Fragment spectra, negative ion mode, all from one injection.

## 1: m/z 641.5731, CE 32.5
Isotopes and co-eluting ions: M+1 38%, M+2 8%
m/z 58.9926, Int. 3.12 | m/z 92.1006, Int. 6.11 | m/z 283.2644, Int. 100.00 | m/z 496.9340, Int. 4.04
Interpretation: Tentative composition C39H77O6-. Eluted at 2.9 min.
Fragment ions: 283.2644 C18H35O2-

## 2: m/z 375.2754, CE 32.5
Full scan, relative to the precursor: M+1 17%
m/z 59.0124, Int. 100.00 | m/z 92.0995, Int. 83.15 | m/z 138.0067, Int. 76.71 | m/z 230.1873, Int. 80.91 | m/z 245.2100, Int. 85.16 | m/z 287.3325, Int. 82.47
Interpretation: Tentative composition C20H39O6-. Eluted at 2.7 min.

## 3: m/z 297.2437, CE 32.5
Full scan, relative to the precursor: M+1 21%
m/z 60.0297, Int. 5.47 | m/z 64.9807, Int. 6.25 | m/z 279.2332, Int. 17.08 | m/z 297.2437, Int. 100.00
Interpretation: C18H33O3-; most likely C18H34O3 as [M-H]-. No structure assigned. Eluted at 2.4 min.
Possible structures for C18H34O3 [M-H]- (probability): FA 18:1+1O, CCCCCCCCC1OC1CCCCCCCC(=O)O, p=0.27 | 10-Oxooctadecanoic acid, CCCCCCCCC(=O)CCCCCCCCC(=O)O, p=0.09 | 12-Oxooctadecanoic acid, CCCCCCC(=O)CCCCCCCCCCC(=O)O, p=0.08 | 4-Oxooctadecanoic acid, CCCCCCCCCCCCCCC(=O)CCC(=O)O, p=0.04 | none of these, p=0.52
Fragment ions: 279.2332 C18H31O2- loss of H2O | 297.2437 C18H33O3- (precursor)

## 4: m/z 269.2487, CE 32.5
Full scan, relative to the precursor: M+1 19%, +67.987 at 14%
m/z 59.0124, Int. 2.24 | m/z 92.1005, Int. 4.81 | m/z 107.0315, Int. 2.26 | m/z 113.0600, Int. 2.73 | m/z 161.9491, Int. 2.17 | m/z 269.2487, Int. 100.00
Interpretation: Tentative composition C17H33O2-. Eluted at 2.8 min.

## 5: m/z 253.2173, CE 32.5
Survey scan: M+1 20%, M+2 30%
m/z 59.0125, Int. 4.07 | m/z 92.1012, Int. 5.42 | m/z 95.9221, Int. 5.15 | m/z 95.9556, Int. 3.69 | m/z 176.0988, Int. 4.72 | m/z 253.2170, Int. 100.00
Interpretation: C16H29O2-; most likely C16H30O2 as [M-H]-. No structure assigned. Eluted at 2.7 min.

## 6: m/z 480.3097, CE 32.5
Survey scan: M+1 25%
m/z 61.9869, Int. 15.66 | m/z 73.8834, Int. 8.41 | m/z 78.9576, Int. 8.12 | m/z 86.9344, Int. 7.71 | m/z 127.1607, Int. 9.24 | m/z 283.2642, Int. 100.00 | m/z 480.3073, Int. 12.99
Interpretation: Tentative composition C23H47NO7P-. Eluted at 2.6 min.
Fragment ions: 283.2642 C18H35O2- loss of C5H12NO5P | 480.3073 C23H47NO7P- (precursor)

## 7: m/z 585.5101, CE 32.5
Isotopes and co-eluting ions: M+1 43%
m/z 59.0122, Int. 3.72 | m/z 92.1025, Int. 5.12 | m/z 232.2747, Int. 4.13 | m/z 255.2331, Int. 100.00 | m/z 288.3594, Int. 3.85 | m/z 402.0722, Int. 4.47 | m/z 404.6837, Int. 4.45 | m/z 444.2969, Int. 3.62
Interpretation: Tentative composition C35H69O6-. Class: Glycerolipids. Eluted at 2.7 min.
Fragment ions: 255.2331 C16H31O2-

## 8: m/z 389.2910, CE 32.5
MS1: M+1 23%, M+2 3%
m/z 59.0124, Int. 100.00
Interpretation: Tentative composition C21H41O6-. This scan alone may not settle the call. Eluted at 2.8 min.

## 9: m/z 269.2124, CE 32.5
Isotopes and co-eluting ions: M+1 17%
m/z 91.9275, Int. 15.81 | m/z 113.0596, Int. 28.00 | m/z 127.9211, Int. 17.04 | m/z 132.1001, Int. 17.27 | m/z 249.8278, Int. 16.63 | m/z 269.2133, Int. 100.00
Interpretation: Tentative composition C16H29O3-. Eluted at 2.2 min.

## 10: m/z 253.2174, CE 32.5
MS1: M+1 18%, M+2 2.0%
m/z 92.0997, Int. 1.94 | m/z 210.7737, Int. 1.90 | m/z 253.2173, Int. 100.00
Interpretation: Ion formula C16H29O2-; adduct and structure open. This scan alone may not settle the call. Eluted at 2.4 min.

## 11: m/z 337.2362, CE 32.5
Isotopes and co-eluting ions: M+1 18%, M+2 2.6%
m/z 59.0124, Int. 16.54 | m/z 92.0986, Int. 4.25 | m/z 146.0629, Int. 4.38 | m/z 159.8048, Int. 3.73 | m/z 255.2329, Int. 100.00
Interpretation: Tentative composition C20H33O4-. Eluted at 2.7 min.
Fragment ions: 255.2329 C16H31O2- loss of C4H2O2

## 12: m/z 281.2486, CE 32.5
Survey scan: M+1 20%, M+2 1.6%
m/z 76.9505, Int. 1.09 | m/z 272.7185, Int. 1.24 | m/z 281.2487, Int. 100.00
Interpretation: Tentative composition C18H33O2-. This scan alone may not settle the call. Eluted at 2.8 min.

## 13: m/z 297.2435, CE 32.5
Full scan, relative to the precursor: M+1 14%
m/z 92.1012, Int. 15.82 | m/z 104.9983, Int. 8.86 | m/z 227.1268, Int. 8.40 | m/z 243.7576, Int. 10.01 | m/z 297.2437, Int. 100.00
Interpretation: Ion formula C18H33O3-; adduct and structure open. Eluted at 2.6 min.

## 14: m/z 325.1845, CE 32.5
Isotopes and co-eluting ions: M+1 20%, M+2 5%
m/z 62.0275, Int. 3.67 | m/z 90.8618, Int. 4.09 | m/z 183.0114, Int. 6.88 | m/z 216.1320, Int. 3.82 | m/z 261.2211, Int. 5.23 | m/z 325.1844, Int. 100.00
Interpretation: C18H29O3S-; most likely C18H30O3S as [M-H]-. No structure assigned. Eluted at 2.1 min.

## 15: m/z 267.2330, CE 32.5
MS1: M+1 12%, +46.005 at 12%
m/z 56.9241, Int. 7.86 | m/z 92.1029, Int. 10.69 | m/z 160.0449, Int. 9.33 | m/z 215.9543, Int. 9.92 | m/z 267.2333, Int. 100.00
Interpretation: Tentative composition C17H31O2-. Eluted at 2.7 min.

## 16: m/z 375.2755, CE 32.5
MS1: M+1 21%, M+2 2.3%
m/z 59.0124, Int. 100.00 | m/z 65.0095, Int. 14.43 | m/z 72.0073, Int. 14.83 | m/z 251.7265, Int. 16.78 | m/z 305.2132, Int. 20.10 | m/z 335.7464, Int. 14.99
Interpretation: Tentative composition C20H39O6-. Eluted at 2.4 min.

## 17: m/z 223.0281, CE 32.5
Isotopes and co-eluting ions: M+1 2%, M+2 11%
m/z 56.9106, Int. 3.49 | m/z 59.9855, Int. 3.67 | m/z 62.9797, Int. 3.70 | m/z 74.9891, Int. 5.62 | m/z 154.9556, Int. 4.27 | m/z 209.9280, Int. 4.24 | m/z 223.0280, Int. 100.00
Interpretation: Likely inorganic or metal-containing ion. Eluted at 2.4 min.

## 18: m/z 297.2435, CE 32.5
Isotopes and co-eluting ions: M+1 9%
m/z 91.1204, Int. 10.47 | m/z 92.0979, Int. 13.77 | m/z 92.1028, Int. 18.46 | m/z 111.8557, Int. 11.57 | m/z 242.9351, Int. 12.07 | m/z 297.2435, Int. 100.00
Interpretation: Ion formula C18H33O3-; adduct and structure open. Eluted at 2.7 min.

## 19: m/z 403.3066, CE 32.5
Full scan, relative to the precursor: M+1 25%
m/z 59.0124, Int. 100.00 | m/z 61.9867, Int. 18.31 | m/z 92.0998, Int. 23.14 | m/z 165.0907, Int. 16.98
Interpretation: Tentative composition C22H43O6-. Eluted at 2.8 min.

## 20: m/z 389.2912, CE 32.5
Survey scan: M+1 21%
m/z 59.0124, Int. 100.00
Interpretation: Tentative composition C21H41O6-. This scan alone may not settle the call. Eluted at 2.9 min.

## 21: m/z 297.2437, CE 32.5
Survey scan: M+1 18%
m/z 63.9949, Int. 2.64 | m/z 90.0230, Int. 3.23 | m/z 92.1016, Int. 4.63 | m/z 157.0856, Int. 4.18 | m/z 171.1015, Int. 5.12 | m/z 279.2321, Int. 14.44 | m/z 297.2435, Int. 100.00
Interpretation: C18H33O3-; most likely C18H34O3 as [M-H]-. No structure assigned. Eluted at 2.3 min.

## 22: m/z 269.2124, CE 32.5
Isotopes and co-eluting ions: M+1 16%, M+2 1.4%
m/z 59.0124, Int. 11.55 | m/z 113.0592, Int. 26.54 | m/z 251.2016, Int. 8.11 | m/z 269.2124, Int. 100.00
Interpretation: C16H29O3-; most likely C16H30O3 as [M-H]-. No structure assigned. Eluted at 2.1 min.

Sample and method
Source: Homo sapiens
MS platform: Thermo Q Exactive Orbitrap
This injection: material: melanoma cells; extract: methanol; method: negative ion mode, C18 reversed phase; strain: A375; chromatography: Reversed phase; Phenomenex Kinetex C18 (30 x 2.1mm,1.7 um)
Study: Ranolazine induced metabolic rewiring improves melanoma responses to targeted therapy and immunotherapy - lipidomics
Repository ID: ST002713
